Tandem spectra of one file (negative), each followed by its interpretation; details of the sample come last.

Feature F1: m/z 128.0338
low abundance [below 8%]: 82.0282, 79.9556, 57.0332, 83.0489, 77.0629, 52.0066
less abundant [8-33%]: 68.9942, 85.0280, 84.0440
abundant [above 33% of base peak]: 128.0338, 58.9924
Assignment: Neutral losses: HNCO to 85.0280, CO2 to 84.0440, CH2O2 to 82.0282. Eluted at 212 s. Collision energy 35.

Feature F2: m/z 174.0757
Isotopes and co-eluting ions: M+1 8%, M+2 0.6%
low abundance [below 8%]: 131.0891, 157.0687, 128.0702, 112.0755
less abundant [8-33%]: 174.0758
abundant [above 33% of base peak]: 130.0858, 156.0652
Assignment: Neutral losses: H2O to 156.0652, CO2 to 130.0858. Eluted at 355 s. Collision energy 35.

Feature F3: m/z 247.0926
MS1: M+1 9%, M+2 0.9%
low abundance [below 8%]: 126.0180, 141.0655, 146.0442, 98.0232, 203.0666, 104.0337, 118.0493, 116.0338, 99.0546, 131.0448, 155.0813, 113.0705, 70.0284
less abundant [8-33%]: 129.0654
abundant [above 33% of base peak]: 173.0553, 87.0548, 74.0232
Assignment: Ion formula C9H15N2O6-; adduct and structure open. Eluted at 296 s. Collision energy 35.

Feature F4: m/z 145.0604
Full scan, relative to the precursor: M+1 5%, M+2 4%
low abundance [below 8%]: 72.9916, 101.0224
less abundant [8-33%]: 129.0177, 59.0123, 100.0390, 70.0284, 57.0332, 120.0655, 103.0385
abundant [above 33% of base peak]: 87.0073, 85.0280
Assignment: Ion formula C5H9N2O3-; adduct and structure open. A better scan would help confirm this. Some main peaks are unassigned, so the spectrum may be mixed. Eluted at 375 s. Collision energy 40.

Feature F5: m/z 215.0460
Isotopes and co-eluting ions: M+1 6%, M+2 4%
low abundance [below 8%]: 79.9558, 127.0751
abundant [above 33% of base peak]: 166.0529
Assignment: Tentative formulas, best first: C11H7N2O3- 0.56. The first would be C11H8N2O3 as [M-H]-. Eluted at 78 s. Collision energy 35.

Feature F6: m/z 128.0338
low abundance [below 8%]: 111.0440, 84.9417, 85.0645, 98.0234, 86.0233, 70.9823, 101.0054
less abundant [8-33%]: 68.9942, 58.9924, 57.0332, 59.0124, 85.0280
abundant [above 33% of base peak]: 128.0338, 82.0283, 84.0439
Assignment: Neutral losses: CH2O to 98.0234, HNCO to 85.0280, CO2 to 84.0439, CH2O2 to 82.0283. Eluted at 166 s. Collision energy 35.

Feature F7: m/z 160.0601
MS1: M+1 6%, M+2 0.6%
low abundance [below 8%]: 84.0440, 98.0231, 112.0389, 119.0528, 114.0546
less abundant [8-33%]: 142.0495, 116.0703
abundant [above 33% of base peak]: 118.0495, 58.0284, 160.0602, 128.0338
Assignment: Tentative composition C6H10NO4-. This spectrum alone may not be enough to confirm it. Some main peaks are unassigned, so the spectrum may be mixed. Eluted at 301 s. Collision energy 35.

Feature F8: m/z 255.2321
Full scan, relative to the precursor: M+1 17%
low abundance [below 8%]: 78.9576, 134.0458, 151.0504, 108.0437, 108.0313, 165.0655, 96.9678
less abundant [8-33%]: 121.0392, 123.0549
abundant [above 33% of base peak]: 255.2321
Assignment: Ion formula C16H31O2-; adduct and structure open. Eluted at 204 s. Collision energy 35.

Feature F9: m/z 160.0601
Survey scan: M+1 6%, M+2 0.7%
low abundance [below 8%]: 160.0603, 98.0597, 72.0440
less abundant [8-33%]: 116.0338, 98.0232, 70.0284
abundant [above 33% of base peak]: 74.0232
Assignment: [M-H]- of C6H11NO4, probably N-acetyl-threonine, CC(=O)NC(C(=O)O)C(C)O. Some main peaks are unassigned, so the spectrum may be mixed. Eluted at 256 s. Collision energy 35.

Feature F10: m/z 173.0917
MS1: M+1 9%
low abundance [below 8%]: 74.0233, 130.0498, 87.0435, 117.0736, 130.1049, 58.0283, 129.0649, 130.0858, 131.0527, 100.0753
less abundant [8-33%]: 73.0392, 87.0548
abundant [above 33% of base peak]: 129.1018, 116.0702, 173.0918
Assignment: Tentative composition C7H13N2O3-. This spectrum alone may not be enough to confirm it. Eluted at 302 s. Collision energy 35.

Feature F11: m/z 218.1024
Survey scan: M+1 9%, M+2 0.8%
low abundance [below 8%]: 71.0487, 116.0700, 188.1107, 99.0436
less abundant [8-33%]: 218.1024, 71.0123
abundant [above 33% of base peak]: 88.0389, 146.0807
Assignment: Ion formula C9H16NO5-; adduct and structure open. Eluted at 204 s. Collision energy 35.

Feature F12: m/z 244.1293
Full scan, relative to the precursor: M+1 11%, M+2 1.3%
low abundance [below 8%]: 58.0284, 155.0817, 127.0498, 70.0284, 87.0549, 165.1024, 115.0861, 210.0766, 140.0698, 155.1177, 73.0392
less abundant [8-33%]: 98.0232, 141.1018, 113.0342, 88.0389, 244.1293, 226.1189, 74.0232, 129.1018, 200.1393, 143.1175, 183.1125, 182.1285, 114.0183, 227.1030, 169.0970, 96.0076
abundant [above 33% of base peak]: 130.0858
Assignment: Tentative composition C10H18N3O4-. This spectrum alone may not be enough to confirm it. Eluted at 222 s. Collision energy 35.

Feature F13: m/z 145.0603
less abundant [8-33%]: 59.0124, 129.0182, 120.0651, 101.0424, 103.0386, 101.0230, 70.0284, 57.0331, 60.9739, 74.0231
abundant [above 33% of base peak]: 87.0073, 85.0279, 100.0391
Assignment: Tentative composition C5H9N2O3-. This spectrum alone may not be enough to confirm it. Eluted at 344 s. Collision energy 40.

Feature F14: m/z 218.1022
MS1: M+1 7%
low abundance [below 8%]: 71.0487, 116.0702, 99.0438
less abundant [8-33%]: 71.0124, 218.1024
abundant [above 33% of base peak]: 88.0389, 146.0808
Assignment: Ion formula C9H16NO5-; adduct and structure open. Eluted at 250 s. Collision energy 35.

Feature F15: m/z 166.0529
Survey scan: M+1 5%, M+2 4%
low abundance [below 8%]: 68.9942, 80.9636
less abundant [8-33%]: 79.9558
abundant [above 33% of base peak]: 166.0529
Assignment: Reads as inorganic or metal-containing ion. A better scan would help confirm this. Confidence 0.78. Eluted at 85 s. Collision energy 35.

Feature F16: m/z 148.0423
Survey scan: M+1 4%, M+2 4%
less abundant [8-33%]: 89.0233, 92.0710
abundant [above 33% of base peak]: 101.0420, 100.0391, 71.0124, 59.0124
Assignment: Neutral losses: CH4S to 100.0391. Eluted at 313 s. Collision energy 35.

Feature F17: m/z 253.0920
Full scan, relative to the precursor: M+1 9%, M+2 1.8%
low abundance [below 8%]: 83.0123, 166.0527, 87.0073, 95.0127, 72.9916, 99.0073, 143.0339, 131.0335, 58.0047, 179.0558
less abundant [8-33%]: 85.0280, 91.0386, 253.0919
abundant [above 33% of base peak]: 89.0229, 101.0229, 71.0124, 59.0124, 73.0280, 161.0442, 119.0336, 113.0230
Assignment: Neutral losses: C6H10O5 to 91.0386, C6H12O6 to 73.0280. Eluted at 395 s. Collision energy 35.

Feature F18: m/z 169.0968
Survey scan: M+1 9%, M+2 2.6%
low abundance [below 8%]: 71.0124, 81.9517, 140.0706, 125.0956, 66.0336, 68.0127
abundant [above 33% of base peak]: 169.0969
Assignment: Tentative composition C8H13N2O2-. This spectrum alone may not be enough to confirm it. Eluted at 36 s. Collision energy 35.

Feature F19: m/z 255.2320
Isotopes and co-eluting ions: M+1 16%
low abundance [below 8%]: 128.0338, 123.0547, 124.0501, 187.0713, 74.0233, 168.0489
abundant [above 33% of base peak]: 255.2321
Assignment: Tentative composition C16H31O2-. Eluted at 267 s. Collision energy 35.

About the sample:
Organism: Saccharomyces cerevisiae
Mass spectrometer: Thermo Q Exactive Orbitrap
Preparation in this study: Cells washed with ammonium acetate, extracted in 80% methanol at -80C, dried and reconstituted in 50% acetonitrile; HILIC (ZIC-pHILIC, pH 9.7) on Vanquish UHPLC with Q Exactive, polarity switching, full scan 70-1000.
Medium: yeast Synthetic Complete Medium
Genotype: wild type
Extract: 80% methanol
Material: yeast cells
Title: A pathogenic role for histone H3 copper reductase activity in a yeast model of Friedreich’s Ataxia
